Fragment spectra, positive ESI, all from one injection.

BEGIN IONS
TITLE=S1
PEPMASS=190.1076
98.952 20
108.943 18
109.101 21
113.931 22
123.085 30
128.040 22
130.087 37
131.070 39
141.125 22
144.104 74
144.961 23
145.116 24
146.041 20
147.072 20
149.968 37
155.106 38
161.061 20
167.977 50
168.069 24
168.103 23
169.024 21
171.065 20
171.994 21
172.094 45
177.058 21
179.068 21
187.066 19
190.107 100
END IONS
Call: Tentative composition C8H16NO4+. Much of the strong signal is not assigned to this ion. Retention time: 129 s.

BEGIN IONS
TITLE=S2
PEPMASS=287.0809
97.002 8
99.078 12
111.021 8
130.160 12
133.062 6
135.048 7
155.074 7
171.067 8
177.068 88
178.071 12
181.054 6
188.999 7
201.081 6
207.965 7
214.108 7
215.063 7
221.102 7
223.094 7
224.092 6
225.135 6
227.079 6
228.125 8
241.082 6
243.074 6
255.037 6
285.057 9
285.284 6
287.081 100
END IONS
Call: No formula scored well. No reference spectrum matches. Retention time: 120 s.

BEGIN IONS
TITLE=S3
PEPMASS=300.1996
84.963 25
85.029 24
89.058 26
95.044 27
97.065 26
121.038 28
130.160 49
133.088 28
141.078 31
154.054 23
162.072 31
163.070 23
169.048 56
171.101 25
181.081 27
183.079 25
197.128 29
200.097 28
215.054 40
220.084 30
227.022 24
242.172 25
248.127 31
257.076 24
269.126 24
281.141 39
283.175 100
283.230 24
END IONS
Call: Mass differences fit NH3 to 283.175. Low-mass fragments fit 130.160 C8H20N+, 85.029 C4H5O2+. No formula scored well. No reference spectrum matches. Retention time: 119 s.

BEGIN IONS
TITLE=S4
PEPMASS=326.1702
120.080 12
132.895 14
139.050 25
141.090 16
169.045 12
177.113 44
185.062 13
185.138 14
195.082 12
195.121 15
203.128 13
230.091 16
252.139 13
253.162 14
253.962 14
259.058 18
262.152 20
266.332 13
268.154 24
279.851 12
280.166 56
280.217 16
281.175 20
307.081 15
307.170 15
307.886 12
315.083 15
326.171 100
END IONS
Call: Mass differences fit CH2O2 to 280.166, CH2O2 + H2O to 262.152. Formula candidates: C15H24N3O5+ (60% of fragment height). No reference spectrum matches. Retention time: 130 s.

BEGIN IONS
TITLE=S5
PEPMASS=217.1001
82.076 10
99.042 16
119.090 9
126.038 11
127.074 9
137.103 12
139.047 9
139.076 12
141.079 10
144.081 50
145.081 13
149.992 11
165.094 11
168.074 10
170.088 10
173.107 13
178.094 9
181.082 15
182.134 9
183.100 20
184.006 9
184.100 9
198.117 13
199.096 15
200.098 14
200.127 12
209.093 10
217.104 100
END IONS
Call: No formula scored well. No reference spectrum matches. Retention time: 130 s.

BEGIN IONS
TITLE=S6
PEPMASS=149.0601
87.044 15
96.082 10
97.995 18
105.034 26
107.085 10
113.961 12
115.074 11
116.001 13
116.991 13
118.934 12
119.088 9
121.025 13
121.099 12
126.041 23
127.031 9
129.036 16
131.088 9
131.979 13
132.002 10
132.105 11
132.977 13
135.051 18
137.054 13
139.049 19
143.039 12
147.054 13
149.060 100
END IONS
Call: Tentative composition C9H9O2+. Much of the strong signal is not assigned to this ion. Retention time: 120 s.

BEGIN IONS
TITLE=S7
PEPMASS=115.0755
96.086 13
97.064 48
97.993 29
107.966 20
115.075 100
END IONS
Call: C6H11O2+; most likely C6H10O2 as [M+H]+. No structure assigned. Retention time: 119 s.

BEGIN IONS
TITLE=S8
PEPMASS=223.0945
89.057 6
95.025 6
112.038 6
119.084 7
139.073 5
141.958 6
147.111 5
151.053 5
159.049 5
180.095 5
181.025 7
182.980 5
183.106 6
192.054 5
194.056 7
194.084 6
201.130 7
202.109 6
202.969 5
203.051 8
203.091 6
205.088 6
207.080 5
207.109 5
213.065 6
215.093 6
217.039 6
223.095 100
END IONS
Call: Tentative composition C10H16NaO4+. This ion alone may not settle the call. Retention time: 122 s.

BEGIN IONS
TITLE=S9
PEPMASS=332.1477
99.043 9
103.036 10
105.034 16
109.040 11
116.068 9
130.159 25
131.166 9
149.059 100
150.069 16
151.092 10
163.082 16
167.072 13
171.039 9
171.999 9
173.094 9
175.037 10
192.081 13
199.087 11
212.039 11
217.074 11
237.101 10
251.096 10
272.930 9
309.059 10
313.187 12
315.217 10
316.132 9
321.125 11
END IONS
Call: Tentative composition C18H22NO5+. This scan alone may not settle the call. Retention time: 116 s.
Peak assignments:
167.072 = C9H11O3+ (loss of C9H11NO2)
149.059 = C9H9O2+ (loss of C9H13NO3)
105.034 = C7H5O+
99.043 = C5H7O2+

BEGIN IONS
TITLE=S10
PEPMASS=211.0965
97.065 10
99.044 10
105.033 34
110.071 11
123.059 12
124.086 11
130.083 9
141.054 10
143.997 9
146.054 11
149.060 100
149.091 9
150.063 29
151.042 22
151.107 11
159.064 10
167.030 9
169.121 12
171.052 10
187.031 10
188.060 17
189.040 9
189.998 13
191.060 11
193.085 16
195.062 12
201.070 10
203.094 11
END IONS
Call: Tentative composition C11H15O4+. Retention time: 123 s.

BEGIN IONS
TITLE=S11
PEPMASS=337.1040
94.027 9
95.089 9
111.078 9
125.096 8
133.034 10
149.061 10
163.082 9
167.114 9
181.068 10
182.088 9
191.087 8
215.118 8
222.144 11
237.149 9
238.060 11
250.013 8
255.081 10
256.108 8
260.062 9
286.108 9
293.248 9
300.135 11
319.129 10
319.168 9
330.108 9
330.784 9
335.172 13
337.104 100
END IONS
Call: The ion is C18H18NaO5+. This ion alone may not settle the call. Retention time: 120 s.

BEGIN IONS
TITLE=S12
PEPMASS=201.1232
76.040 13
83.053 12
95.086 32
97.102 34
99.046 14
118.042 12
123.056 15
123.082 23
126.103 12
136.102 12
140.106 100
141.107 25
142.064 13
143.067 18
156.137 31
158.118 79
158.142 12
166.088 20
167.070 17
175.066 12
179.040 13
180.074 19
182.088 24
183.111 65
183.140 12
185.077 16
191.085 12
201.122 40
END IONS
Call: Tentative composition C9H17N2O3+. Retention time: 132 s.

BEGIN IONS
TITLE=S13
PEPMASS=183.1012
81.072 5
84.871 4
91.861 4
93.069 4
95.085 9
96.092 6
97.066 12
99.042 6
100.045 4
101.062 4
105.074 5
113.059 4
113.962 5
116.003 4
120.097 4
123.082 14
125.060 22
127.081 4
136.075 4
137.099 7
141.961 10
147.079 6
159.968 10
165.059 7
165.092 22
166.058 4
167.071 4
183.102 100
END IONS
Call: The ion is C10H15O3+. Retention time: 120 s.

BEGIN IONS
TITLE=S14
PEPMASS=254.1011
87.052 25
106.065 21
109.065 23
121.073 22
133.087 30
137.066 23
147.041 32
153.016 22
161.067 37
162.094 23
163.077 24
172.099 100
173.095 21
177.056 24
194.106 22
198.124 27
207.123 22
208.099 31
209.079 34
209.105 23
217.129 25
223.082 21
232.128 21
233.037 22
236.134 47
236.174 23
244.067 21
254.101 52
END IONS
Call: Tentative composition C10H17NNaO5+. This ion alone may not settle the call. Much of the strong signal is not assigned to this ion. Retention time: 131 s.

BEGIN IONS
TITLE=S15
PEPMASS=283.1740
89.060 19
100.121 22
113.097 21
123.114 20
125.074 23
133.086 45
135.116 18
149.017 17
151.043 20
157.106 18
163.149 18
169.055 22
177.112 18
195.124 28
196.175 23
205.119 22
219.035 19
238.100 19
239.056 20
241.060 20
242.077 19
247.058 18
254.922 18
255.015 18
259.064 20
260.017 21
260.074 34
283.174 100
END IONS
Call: Tentative composition C12H27O7+. This scan alone may not settle the call. Much of the strong signal is not assigned to this ion. Retention time: 127 s.

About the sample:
Organism: Homo sapiens
Acquired on: maXis (Bruker Daltonics maXis series)
Preparation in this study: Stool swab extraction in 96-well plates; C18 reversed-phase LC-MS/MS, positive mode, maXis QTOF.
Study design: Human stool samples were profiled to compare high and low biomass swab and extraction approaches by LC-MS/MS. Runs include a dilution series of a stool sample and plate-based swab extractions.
Material: human stool
Study: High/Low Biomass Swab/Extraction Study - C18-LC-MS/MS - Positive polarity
Tags: HighBiomass, LowBiomass
